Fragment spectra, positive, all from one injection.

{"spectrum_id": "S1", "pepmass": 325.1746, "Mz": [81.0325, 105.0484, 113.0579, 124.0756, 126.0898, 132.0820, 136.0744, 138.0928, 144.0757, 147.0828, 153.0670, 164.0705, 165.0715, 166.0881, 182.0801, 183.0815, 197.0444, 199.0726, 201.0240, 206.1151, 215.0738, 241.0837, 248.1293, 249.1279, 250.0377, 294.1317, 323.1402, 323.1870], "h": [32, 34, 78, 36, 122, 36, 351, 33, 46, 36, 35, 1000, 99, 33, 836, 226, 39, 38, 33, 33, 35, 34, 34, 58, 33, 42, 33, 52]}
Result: Tentative composition C16H25N2O5+. This scan alone may not settle the call. It comes off at 2.8 min.
Annotated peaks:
  164.0705: C9H10NO2+ loss of C7H15NO3
  182.0801: C9H12NO3+ loss of C7H13NO2
  294.1317: C15H20NO5+ loss of CH5N

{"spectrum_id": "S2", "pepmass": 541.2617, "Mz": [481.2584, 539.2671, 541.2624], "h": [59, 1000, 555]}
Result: The ion is C22H46KO12+. Another ion of the same compound would help confirm this. Some main peaks are unassigned, so the spectrum may be mixed. It comes off at 2.8 min.

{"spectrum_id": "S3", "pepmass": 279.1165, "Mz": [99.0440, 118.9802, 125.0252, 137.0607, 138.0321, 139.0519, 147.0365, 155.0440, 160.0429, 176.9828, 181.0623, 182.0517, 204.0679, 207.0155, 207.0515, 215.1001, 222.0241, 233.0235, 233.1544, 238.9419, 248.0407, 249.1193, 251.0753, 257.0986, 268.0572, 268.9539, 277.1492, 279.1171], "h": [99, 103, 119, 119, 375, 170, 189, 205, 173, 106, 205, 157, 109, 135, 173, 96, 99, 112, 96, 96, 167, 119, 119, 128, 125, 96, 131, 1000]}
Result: Neutral losses: CH2O2 + H2O to 215.1001. It comes off at 2.8 min.

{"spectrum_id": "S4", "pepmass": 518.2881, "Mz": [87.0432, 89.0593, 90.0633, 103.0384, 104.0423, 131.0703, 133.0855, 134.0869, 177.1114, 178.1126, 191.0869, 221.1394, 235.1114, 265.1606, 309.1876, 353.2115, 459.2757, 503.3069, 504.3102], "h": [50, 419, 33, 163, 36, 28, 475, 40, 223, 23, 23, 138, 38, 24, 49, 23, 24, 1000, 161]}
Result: Low-mass fragments fit 103.0384 C4H7O3+, 89.0593 C4H9O2+. It comes off at 2.8 min.

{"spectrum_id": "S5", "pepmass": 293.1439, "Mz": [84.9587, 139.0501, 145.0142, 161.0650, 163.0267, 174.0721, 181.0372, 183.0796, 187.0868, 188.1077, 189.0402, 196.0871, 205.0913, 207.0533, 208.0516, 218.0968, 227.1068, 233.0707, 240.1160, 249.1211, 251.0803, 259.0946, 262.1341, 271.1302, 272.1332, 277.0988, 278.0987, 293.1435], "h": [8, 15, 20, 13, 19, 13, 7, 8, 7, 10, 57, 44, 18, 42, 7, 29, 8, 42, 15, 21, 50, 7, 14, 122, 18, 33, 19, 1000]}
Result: Likely calcium adduct ion: CaC15H25O3+. It comes off at 2.9 min.

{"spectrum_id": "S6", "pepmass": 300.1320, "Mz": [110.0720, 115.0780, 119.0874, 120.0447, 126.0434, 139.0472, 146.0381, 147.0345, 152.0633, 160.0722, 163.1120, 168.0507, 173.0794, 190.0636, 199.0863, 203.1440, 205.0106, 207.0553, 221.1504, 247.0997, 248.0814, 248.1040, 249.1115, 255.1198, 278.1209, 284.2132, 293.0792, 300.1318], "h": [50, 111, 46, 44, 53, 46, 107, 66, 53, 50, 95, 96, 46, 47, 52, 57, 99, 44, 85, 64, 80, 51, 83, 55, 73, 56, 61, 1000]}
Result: Tentative composition C11H19ClN7O+. This scan alone may not settle the call. It comes off at 2.9 min.

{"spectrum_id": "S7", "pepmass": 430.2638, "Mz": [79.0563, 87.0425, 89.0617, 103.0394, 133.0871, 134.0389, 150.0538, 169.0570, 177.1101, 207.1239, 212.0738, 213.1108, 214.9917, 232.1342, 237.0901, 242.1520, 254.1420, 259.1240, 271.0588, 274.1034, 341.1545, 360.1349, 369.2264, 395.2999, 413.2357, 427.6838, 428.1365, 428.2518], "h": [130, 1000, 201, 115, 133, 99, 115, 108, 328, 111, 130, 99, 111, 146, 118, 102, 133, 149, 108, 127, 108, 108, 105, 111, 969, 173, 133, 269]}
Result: Neutral losses: NH3 to 413.2357. Low-mass fragments fit 103.0394 C4H7O3+. It comes off at 2.9 min.

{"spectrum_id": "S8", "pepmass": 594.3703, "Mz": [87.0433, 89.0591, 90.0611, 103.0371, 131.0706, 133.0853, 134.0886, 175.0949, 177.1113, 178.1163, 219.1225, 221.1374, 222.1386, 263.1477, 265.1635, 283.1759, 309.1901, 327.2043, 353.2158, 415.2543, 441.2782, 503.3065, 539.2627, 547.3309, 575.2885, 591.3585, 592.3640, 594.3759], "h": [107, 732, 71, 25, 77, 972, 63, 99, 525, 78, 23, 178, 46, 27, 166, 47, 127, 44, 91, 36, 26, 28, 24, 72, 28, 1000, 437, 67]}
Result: C25H56NO14+; most likely C25H52O14 as [M+NH4]+. No structure assigned. Likely class: Organooxygen compounds. It comes off at 2.9 min.
Annotated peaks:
  87.0433: C4H7O2+
  89.0591: C4H9O2+
  131.0706: C6H11O3+
  133.0853: C6H13O3+
  177.1113: C8H17O4+
  221.1374: C10H21O5+
  265.1635: C12H25O6+
  283.1759: C12H27O7+
  309.1901: C14H29O7+
  547.3309: C24H51O13+ loss of CH5NO
Candidates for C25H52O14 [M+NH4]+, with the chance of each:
  OCCOCCOCCOCCOCCOCCOCCOCCOCCOCCOCCOCCOCO (in silico) 0.08
  OCCOCCOCCOCCOCCOCCOCCOCCOCCOCCOCCOCC(O)CO (in silico) 0.05
  something else 0.87

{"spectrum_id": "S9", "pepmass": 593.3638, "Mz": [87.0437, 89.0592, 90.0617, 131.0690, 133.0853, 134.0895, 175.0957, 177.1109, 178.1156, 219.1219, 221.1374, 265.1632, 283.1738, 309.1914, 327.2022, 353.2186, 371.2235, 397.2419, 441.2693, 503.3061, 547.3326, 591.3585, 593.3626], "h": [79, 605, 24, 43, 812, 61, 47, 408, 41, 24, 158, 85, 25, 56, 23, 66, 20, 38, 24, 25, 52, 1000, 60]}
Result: Low-mass fragments fit 89.0592 C4H9O2+, 87.0437 C4H7O2+. It comes off at 2.9 min.

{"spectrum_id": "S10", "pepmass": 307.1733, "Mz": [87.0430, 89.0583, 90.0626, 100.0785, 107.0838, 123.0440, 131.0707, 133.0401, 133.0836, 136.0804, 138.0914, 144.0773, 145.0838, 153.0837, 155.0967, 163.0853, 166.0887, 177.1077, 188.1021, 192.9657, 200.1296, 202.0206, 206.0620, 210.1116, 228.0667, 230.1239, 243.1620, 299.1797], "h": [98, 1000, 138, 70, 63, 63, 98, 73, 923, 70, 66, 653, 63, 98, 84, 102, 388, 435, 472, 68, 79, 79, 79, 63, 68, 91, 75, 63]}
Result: Low-mass fragments fit 138.0914 C8H12NO+, 123.0440 C7H7O2+, 87.0430 C4H7O2+. It comes off at 2.9 min.

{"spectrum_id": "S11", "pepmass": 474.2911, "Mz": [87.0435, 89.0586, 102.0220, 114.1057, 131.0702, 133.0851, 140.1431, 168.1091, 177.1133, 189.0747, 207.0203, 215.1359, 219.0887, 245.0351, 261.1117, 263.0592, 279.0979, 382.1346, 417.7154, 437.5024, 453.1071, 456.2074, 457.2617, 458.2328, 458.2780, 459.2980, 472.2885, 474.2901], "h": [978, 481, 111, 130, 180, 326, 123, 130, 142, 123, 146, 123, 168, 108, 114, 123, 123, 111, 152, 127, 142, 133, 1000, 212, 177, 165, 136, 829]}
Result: C20H44NO11+; most likely C20H40O11 as [M+NH4]+. No structure assigned. Likely class: Organooxygen compounds. This scan alone may not settle the call. It comes off at 3.0 min.
Annotated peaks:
  87.0435: C4H7O2+
  89.0586: C4H9O2+
  131.0702: C6H11O3+
  133.0851: C6H13O3+
  189.0747: C8H13O5+
  219.0887: C12H13NO3+•
  263.0592: C6H15O11+
  457.2617: C20H41O11+ loss of NH3
  474.2901: C20H44NO11+ (precursor)
Candidates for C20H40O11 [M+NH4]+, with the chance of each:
  CC(=O)OCCOCCOCCOCCOCCOCCOCCOCCOCCO (in silico) 0.18
  something else 0.82

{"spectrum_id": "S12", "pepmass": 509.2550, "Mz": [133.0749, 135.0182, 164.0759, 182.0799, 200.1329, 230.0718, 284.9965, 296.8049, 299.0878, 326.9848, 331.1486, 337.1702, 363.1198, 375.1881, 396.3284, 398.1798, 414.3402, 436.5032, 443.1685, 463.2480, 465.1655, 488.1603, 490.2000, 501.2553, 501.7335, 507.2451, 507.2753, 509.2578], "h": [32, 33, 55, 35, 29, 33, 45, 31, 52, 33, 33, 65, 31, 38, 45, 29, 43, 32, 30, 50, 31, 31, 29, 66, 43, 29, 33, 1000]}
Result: Tentative composition C21H42NaO12+. Another ion of the same compound would help confirm this. It comes off at 3.0 min.

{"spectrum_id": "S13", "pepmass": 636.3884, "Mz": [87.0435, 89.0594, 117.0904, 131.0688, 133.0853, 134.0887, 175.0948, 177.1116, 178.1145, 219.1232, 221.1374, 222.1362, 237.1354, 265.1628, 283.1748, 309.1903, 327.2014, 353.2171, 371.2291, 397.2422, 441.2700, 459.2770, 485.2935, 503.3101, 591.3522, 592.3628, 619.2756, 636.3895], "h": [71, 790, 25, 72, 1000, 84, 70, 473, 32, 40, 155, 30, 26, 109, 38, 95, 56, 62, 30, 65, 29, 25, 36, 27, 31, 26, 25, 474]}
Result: Low-mass fragments fit 89.0594 C4H9O2+, 87.0435 C4H7O2+. It comes off at 3.0 min.

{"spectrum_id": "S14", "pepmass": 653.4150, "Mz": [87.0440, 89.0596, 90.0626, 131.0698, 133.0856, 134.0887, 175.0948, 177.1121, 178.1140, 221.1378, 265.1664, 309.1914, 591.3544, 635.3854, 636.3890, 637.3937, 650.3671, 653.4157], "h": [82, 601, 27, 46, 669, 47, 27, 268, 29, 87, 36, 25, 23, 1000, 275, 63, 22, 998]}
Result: Low-mass fragments fit 89.0596 C4H9O2+, 87.0440 C4H7O2+. It comes off at 3.0 min.

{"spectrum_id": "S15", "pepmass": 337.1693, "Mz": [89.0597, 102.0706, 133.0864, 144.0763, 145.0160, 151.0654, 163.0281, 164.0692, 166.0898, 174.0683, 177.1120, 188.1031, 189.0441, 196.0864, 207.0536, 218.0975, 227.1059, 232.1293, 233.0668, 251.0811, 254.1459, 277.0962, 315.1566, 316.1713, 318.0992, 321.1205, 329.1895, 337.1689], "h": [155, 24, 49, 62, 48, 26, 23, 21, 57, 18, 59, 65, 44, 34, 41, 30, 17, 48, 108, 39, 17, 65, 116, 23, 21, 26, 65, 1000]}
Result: Low-mass fragments fit 133.0864 C6H13O3+, 89.0597 C4H9O2+. It comes off at 3.0 min.

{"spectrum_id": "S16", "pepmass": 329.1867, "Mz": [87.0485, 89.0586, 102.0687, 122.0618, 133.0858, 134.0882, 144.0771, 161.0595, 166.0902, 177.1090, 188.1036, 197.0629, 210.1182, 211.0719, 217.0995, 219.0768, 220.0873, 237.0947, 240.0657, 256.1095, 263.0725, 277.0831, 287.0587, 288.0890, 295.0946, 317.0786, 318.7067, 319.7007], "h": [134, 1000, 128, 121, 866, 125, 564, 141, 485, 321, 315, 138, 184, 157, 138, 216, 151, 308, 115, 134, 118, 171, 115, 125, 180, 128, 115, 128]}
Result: Low-mass fragments fit 89.0586 C4H9O2+. It comes off at 3.1 min.

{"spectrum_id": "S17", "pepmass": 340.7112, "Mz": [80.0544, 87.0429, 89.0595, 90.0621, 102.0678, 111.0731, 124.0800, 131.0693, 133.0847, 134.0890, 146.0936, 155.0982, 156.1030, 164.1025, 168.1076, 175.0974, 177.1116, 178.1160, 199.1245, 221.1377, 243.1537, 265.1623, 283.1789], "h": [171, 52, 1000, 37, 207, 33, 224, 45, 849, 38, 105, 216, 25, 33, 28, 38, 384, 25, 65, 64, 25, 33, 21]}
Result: Low-mass fragments fit 89.0595 C4H9O2+, 87.0429 C4H7O2+. It comes off at 3.1 min.

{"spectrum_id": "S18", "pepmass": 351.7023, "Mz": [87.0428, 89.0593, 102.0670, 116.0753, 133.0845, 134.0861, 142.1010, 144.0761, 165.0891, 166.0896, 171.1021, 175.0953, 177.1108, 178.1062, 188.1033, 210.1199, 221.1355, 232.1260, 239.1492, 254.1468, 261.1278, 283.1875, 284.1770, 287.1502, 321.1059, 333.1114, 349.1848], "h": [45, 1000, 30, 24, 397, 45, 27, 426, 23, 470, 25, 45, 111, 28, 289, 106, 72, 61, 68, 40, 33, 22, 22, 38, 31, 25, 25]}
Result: Low-mass fragments fit 144.0761 C5H10N3O2+, 89.0593 C4H9O2+. It comes off at 3.1 min.

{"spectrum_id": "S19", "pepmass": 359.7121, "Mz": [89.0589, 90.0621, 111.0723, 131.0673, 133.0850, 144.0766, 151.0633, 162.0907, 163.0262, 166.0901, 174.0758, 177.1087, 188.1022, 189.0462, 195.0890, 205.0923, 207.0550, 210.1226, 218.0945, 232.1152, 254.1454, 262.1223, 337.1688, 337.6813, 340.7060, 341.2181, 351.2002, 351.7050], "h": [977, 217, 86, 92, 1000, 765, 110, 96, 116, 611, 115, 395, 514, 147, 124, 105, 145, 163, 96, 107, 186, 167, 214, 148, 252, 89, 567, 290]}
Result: Low-mass fragments fit 89.0589 C4H9O2+. It comes off at 3.1 min.

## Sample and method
Sample origin: Homo sapiens
MS platform: maXis impact HD
Preparation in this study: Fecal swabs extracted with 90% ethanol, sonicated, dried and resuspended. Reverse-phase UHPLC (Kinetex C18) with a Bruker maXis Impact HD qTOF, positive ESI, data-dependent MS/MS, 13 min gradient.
Material: stool (fecal swab)
Method: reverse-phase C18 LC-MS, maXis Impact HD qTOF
Extract: 90% ethanol-water
Dataset: American Gut Phase 1 - Metabolomics
Accession: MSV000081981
